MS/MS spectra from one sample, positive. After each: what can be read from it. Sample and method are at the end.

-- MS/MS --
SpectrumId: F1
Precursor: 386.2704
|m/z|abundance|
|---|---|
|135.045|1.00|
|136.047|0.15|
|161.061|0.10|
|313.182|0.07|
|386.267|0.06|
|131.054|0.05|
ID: Best ion formula, uncertain: C24H36NO3+. Observed at 490 s.

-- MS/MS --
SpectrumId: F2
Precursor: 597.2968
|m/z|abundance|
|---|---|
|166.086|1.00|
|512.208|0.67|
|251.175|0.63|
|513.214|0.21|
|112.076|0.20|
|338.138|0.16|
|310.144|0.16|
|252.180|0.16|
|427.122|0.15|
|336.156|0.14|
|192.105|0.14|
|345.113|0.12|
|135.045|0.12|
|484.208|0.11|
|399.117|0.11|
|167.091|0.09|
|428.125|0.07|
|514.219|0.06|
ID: C36H41N2O6+; most likely C36H40N2O6 as [M+H]+. No structure assigned. Likely class: Benzodioxoles. Observed at 454 s.
Ranked candidates for C36H40N2O6 [M+H]+: O=C(C1C(C=CC=Cc2ccc3c(c2)OCO3)C(C=Cc2ccc3c(c2)OCO3)C1C(=O)N1CCCCC1)N1CCCCC1 (0.30); none of these (0.70)

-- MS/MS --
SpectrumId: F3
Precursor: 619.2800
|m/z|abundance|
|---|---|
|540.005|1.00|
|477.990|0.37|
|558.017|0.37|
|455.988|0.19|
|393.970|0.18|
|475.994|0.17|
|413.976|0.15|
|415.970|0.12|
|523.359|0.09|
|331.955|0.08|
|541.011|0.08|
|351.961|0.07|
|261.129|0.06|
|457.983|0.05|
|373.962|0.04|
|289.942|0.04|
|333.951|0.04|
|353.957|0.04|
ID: Best ion formula, uncertain: C36H40N2NaO6+. This ion alone may not settle the call. Much of the strong signal is not assigned to this ion. Observed at 456 s.

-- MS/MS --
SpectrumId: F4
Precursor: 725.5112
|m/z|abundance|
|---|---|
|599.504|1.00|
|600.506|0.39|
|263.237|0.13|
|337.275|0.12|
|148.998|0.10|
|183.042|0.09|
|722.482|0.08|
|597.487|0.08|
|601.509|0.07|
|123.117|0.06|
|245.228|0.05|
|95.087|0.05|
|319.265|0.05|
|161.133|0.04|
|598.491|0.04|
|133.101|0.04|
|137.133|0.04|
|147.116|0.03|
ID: C41H74O8P+; most likely C41H73O8P as [M+H]+. No structure assigned. Observed at 545 s.
Ranked candidates for C41H73O8P [M+H]+: CCCCCC=CCC=CCCCCCCCC(=O)OCC(COP(=O)(O)OCC)OC(=O)CCCCCCCC=CCC=CCCCCC (0.30); CCC=CCC=CCC=CCCCCCCCCCC(=O)OC(COC(=O)CCCCCCCC=CCCCCCC)COP(=O)(O)OCC (0.09); none of these (0.61)

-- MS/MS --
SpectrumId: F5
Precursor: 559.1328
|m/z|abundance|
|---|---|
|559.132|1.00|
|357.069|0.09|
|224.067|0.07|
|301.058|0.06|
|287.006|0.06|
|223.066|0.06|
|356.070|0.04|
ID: Reads as siloxane background ion. This scan alone may not settle the call. Observed at 537 s.

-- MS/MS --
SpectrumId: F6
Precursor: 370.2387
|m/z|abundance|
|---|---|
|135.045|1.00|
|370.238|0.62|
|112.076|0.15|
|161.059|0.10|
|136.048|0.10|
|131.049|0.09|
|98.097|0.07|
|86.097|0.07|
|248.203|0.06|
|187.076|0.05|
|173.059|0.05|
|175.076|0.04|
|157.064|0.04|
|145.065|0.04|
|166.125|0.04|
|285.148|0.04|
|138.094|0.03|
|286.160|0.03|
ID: Tentatively O=C(C=CCCCCCCC=Cc1ccc2c(c1)OCO2)N1CCCCC1 (C23H31NO3, [M+H]+). Likely class: Benzodioxoles. Observed at 471 s.
Ranked candidates for C23H31NO3 [M+H]+: O=C(C=CCCCCCCC=Cc1ccc2c(c1)OCO2)N1CCCCC1 (0.59); none of these (0.41)

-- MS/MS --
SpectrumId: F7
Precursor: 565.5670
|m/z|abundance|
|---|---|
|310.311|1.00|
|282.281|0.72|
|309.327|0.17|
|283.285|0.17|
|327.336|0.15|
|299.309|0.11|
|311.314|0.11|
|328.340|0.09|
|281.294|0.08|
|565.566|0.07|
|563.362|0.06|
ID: Fragment formulas: 310.311 C20H40NO+, 309.327 C20H41N2+, 299.309 C18H39N2O+, 282.281 C18H36NO+. Tentatively N-[2-(hexadecanoylamino)ethyl]octadecanamide, CCCCCCCCCCCCCCCCCC(=O)NCCNC(=O)CCCCCCCCCCCCCCC or a related isomer (C36H72N2O2, [M+H]+). Likely class: Fatty Acyls. Observed at 521 s.
Ranked candidates for C36H72N2O2 [M+H]+: N-[2-(hexadecanoylamino)ethyl]octadecanamide, CCCCCCCCCCCCCCCCCC(=O)NCCNC(=O)CCCCCCCCCCCCCCC (0.43); none of these (0.57)

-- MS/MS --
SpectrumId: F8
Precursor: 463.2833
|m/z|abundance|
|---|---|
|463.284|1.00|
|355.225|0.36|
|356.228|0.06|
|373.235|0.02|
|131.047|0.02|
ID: Fragments: 373.235 C21H34NaO4+, 355.225 C21H32NaO3+, 131.047 C7H8NaO+. C28H40NaO4+; most likely C28H40O4 as [M+Na]+. No structure assigned. Observed at 540 s.
Ranked candidates for C28H40O4 [M+Na]+: Jiangxienone, CC(C)C(C)C=CC(C)C1CCC2C(=CC(=O)OC3(C)CCC=CC3=O)C(=O)CCC21C (0.48); none of these (0.52)

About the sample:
Source given for the study: food metagenome
Instrument: maXis
Study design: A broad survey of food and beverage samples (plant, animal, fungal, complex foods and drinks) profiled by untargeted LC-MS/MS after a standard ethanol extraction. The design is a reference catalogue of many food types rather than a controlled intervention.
Sample metadata: material: Mushrooms_cooked_from_fresh_NS_as_to_fat_added_in_cooking; method: C18 reverse phase UHPLC, ESI positive, Bruker maXis impact HD; setting: solid material, frozen; extract: ethanol-water (19:1); food category: food_source_plant
Title: GFOP - Food - Beverage - Data set 1
Keywords: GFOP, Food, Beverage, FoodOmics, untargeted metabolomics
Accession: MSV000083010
